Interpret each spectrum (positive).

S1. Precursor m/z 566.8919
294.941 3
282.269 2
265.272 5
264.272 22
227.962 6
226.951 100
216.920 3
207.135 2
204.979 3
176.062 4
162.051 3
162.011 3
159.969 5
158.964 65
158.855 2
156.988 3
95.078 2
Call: Likely inorganic or metal-containing ion. RT 596 s.

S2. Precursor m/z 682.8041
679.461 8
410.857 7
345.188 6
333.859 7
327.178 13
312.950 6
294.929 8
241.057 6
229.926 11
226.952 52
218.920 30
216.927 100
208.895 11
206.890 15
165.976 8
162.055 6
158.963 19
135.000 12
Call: Likely inorganic or metal-containing ion. RT 552 s.

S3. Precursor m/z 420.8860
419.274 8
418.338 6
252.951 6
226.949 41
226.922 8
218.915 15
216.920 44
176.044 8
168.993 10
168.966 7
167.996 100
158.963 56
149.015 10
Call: Likely inorganic or metal-containing ion. A better scan would help confirm this. RT 547 s.

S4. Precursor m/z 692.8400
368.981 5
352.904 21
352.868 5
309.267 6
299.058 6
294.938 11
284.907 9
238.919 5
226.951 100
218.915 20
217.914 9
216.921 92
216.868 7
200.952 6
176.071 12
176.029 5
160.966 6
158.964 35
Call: Likely inorganic or metal-containing ion. RT 579 s.

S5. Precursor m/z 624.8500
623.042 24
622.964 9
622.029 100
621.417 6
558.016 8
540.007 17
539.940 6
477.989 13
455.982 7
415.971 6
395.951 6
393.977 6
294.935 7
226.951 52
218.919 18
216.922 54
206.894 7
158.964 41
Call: Likely inorganic or metal-containing ion. A better scan would help confirm this. RT 580 s.

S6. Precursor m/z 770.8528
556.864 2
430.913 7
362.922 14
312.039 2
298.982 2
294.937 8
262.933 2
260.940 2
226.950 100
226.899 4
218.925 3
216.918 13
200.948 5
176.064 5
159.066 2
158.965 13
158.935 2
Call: Reads as salt cluster ion (C11H7O18F6Na10+). RT 600 s.

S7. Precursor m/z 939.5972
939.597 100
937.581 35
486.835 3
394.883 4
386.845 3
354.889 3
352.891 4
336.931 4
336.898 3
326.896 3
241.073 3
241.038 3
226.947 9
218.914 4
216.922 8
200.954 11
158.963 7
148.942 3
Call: Ion formula probably C51H88O13P+. A better scan would help confirm this. RT 522 s.

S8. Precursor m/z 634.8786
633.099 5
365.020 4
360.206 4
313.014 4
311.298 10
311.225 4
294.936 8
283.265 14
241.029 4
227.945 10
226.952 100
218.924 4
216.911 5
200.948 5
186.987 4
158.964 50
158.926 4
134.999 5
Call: Likely inorganic or metal-containing ion. RT 592 s.

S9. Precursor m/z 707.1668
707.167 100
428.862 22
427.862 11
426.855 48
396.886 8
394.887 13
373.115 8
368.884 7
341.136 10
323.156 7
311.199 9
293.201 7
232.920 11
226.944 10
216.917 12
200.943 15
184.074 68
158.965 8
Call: Likely siloxane background ion. A better scan would help confirm this. RT 519 s.

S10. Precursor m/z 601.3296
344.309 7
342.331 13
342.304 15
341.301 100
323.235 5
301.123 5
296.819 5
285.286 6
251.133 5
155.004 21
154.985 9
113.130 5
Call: The ion is C27H54O12P+. A better scan would help confirm this. RT 403 s.

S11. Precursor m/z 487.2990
432.190 6
431.238 9
394.183 3
393.172 4
377.144 3
376.178 25
375.170 100 C21H28O4P+ loss of C8H16
337.105 4
337.064 3
320.107 22
319.109 90 C17H20O4P+ loss of C12H24
278.253 3
264.053 10
263.049 68
185.122 4
147.077 4
Call: Tentatively CC(C)(C)c1cc2c(c(C(C)(C)C)c1)OP(=O)(O)Oc1c(cc(C(C)(C)C)cc1C(C)(C)C)C2 (C29H43O4P, [M+H]+). Class: Organic phosphoric acids and derivatives. RT 424 s.
Possible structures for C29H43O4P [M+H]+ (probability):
  CC(C)(C)c1cc2c(c(C(C)(C)C)c1)OP(=O)(O)Oc1c(cc(C(C)(C)C)cc1C(C)(C)C)C2 (57%)
  something else (43%)

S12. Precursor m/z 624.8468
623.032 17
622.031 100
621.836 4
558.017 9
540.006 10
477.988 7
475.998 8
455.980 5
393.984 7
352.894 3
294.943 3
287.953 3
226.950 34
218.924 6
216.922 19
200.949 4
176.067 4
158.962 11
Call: Likely inorganic or metal-containing ion. A better scan would help confirm this. RT 563 s.

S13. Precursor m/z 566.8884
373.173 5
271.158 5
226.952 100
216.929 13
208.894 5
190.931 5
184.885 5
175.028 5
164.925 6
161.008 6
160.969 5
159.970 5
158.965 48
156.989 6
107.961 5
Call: Reads as salt cluster ion (C8O8F12Na5+). RT 582 s.

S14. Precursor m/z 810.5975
810.603 10 C46H85NO8P+ (precursor)
752.522 6 C42H75NO8P+ loss of C4H10
751.526 9 C43H76O8P+ loss of C3H9N
627.542 13
605.537 7
420.808 3
342.877 4
284.920 3
226.953 14
218.925 8
216.920 13
208.890 4
200.954 16
185.070 4
184.072 100 C5H15NO4P+
174.010 4
146.983 31 C4H4O4P+
146.946 4
Call: Probably PC 38:4, C46H84NO8P, as [M+H]+. RT 503 s.

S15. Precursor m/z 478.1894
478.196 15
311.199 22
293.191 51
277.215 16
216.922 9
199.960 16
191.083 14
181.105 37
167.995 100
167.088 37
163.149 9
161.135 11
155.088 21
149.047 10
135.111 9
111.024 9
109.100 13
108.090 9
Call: By mass alone: 163.149 C12H19+, 135.111 C5H15N2O2+. RT 517 s.

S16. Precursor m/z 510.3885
510.394 23 C26H57NO6P+ (precursor)
507.342 7
507.292 5
371.160 3
352.998 4
339.292 9
308.047 4
301.140 5
295.137 4
275.056 4
184.073 100 C5H15NO4P+
184.006 6
171.070 4
149.134 4
125.001 26 C2H6O4P+
119.089 4
104.107 65 C5H14NO+
Call: Probably LPC O-18:0, C26H56NO6P, as [M+H]+. RT 395 s.

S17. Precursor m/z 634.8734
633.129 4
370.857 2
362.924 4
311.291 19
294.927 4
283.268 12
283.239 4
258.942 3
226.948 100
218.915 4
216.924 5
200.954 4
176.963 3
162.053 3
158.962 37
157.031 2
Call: Likely inorganic or metal-containing ion. RT 588 s.

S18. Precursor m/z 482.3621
482.356 15 C24H53NO6P+ (precursor)
334.132 5
272.013 4
232.922 5
185.075 7
184.074 100
181.026 6 C5H10O5P+
167.994 11
167.027 6
143.003 6
124.997 14
104.107 91 C5H14NO+
Call: Probably LPC O-16:0, C24H52NO6P, as [M+H]+. RT 365 s.

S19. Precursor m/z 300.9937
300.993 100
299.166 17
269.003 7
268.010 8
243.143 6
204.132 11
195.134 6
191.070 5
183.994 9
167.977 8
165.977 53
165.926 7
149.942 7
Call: The ion is C14H9N2S3+. A better scan would help confirm this. RT 376 s.

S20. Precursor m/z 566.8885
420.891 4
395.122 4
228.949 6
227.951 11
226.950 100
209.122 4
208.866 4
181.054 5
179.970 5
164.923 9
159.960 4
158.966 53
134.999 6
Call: Likely inorganic or metal-containing ion. RT 580 s.

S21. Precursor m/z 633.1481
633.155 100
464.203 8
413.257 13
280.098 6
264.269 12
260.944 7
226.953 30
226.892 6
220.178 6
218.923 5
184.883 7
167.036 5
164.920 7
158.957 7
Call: Likely siloxane background ion. A better scan would help confirm this. RT 494 s.

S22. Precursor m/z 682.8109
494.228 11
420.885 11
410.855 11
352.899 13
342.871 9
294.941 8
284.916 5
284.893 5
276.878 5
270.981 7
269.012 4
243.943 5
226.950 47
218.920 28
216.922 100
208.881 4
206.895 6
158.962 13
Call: Likely inorganic or metal-containing ion. RT 577 s.

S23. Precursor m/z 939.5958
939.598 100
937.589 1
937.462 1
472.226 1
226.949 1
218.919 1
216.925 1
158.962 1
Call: Ion formula probably C51H88O13P+. A better scan would help confirm this. RT 520 s.

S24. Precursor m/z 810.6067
753.531 4
751.571 7
751.528 11 C43H76O8P+ loss of C3H9N
751.464 4
627.524 15
625.533 5
605.550 6 C39H73O4+
344.862 4
336.920 4
226.949 11
216.923 5
216.904 5
200.950 13
185.082 6 C9H13O4+
184.074 100
164.975 4
158.968 4 CH4O7P+
146.983 13 C4H4O4P+
Call: Probably PC 38:4, C46H84NO8P, as [M+H]+. A better scan would help confirm this. RT 513 s.

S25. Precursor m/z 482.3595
482.356 19 C24H53NO6P+ (precursor)
450.746 2
289.098 2
279.014 2
245.078 2
237.041 2
186.074 3
185.073 5
184.073 100 C5H15NO4P+
169.984 5
168.991 6
167.991 39
167.932 2
135.119 3
125.002 17
124.965 3
105.113 4
104.107 49 C5H14NO+
Call: Probably LPC O-16:0, C24H52NO6P, as [M+H]+. RT 361 s.

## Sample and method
Source given for the study: animalia
Instrument: maXis
Preparation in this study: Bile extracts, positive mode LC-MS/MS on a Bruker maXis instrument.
Method: positive mode LC-MS/MS, maXis
Material: bile
Dataset: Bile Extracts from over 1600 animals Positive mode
